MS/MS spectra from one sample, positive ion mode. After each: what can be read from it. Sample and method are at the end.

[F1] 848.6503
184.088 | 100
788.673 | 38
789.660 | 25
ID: C50H91NO7P+; most likely C50H90NO7P as [M+H]+. No structure assigned. A better scan would help confirm this. (p = 0.72). Elutes at 22.7 min.

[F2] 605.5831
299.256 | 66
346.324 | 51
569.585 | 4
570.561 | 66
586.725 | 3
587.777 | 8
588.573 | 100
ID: Reads as inorganic or metal-containing ion. A better scan would help confirm this. (p = 0.78). Elutes at 22.7 min.

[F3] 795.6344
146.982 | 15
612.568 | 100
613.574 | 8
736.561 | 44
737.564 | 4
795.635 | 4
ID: C44H89N2NaO6P+; most likely C44H89N2O6P as [M+Na]+. No structure assigned. Likely class: Sphingolipids. (p = 0.78). Elutes at 22.8 min.
Peak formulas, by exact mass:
- 146.982: C2H5NaO4P+
- 736.561: C41H80NNaO6P+
- 795.635: C44H89N2NaO6P+ precursor

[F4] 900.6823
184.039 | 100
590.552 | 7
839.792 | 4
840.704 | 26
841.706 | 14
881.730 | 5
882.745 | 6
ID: Tentatively the lipid PC O-46:8 (C54H94NO7P, [M+H]+). A better scan would help confirm this. (p = 0.68). Elutes at 22.8 min.
Peak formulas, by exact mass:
- 184.039: C11H6NO2+

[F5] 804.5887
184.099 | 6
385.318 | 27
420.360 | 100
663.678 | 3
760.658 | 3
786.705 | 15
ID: Ion formula C47H83NO7P+; adduct and structure open. Likely class: Glycerophospholipids. A better scan would help confirm this. (p = 0.98). Elutes at 22.8 min.
Peak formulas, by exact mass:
- 420.360: C23H51NO3P+

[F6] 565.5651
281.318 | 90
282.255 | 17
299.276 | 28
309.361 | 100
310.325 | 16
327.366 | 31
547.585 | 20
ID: Ion formula C36H73N2O2+; adduct and structure open. A better scan would help confirm this. Much of the strong signal is not assigned to this ion. Elutes at 22.9 min.

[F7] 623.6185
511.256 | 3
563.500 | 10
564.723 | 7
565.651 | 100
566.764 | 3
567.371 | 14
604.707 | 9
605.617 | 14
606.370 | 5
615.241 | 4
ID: Reads as inorganic or metal-containing ion. A better scan would help confirm this. (p = 0.78). Elutes at 22.9 min.

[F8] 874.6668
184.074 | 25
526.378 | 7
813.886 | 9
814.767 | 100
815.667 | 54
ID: Ion formula probably C52H93NO7P+. A better scan would help confirm this. Much of the strong signal is not assigned to this ion. Elutes at 22.9 min.

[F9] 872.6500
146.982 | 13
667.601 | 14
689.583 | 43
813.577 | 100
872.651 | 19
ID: C50H92NNaO7P+; most likely C50H92NO7P as [M+Na]+. No structure assigned. Likely class: Glycerophospholipids. (p = 0.97). Elutes at 22.9 min.
Peak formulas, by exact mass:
- 146.982: C2H5NaO4P+
- 813.577: C47H83NaO7P+
- 872.651: C50H92NNaO7P+ precursor

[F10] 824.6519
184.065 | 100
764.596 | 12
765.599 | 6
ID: C48H91NO7P+; most likely C48H90NO7P as [M+H]+. No structure assigned. A better scan would help confirm this. (p = 0.78). Elutes at 23.0 min.
Peak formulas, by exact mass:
- 764.596: C45H83NO6P+

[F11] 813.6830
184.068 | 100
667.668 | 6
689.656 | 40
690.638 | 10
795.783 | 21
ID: Ion formula probably C47H94N2O6P+. Elutes at 23.0 min.

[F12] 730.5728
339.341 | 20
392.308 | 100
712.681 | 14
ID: Ion formula C41H81NO7P+; adduct and structure open. Likely class: Glycerophospholipids. A better scan would help confirm this. (p = 0.96). Elutes at 23.0 min.

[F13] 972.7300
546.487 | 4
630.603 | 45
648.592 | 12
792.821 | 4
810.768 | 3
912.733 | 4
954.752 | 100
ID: Ion formula probably C54H102NO13+. A better scan would help confirm this. Much of the strong signal is not assigned to this ion. Elutes at 23.0 min.

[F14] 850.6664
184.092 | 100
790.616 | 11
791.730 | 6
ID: Ion formula C50H93NO7P+; adduct and structure open. A better scan would help confirm this. Much of the strong signal is not assigned to this ion. Elutes at 23.1 min.

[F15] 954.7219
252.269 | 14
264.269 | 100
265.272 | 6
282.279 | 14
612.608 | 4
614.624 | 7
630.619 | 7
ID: Tentatively the lipid Hex2Cer 42:2;O2 (C54H101NO13, [M+H-H2O]+). (p = 0.60). Elutes at 23.1 min.
Peak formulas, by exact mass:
- 252.269: C17H34N+
- 264.269: C18H34N+
- 282.279: C18H36NO+
- 612.608: C42H78NO+
- 614.624: C42H80NO+
- 630.619: C42H80NO2+

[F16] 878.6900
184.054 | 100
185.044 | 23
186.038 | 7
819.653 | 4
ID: Ion formula probably C52H95NO7P+. The selected precursor is its M+2 isotope peak. Elutes at 23.1 min.

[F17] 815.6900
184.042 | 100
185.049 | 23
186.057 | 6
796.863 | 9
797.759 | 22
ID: Likely the lipid SM 42:2;O2 (C47H93N2O6P, [M+H]+). The selected precursor is its M+2 isotope peak. (p = 0.72). Elutes at 23.1 min.

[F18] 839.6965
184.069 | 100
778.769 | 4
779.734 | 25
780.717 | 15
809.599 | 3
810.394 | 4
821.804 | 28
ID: Ion formula probably C49H96N2O6P+. A better scan would help confirm this. Elutes at 23.4 min.

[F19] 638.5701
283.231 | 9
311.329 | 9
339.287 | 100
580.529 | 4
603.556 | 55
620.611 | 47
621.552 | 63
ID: Ion formula probably C39H76NO5+. Elutes at 23.5 min.

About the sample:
Species: Homo sapiens
MS platform: LTQ Velos ETD
Sample: material: blood plasma; method: LC-MS/MS lipidomics, positive mode
Data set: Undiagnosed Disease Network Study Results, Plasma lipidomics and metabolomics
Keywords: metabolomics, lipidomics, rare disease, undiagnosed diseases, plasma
